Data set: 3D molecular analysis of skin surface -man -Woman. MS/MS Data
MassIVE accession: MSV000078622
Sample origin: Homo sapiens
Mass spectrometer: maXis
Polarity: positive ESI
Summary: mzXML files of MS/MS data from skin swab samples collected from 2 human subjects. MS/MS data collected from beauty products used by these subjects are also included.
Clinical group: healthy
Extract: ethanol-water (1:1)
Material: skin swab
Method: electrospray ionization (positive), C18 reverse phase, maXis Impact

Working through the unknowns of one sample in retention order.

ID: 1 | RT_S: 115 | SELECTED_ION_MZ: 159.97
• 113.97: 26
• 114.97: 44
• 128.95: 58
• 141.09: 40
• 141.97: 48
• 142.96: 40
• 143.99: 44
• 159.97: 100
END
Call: Likely inorganic or metal-containing ion.

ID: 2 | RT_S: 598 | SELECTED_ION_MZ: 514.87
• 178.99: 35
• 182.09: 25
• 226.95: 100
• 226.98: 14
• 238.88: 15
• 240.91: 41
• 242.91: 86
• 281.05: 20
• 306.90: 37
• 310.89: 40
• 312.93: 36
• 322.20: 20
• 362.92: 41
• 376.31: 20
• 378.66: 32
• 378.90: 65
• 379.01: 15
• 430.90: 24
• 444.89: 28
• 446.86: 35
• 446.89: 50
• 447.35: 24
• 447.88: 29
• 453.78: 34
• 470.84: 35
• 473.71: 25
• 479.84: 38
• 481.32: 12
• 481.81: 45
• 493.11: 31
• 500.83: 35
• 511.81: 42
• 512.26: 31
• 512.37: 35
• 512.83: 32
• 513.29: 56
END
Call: Likely inorganic or metal-containing ion.

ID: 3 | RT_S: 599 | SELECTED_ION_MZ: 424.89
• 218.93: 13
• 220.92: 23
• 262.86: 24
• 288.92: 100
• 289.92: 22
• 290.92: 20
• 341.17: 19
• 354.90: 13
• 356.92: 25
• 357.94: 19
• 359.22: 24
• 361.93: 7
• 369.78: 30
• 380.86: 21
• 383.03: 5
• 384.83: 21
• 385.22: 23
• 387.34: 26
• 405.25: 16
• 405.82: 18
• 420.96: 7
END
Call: Likely inorganic or metal-containing ion.

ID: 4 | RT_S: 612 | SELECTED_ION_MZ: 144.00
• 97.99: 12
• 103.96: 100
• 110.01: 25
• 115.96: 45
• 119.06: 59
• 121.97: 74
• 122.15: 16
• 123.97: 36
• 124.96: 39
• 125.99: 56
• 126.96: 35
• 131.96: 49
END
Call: Likely inorganic or metal-containing ion.
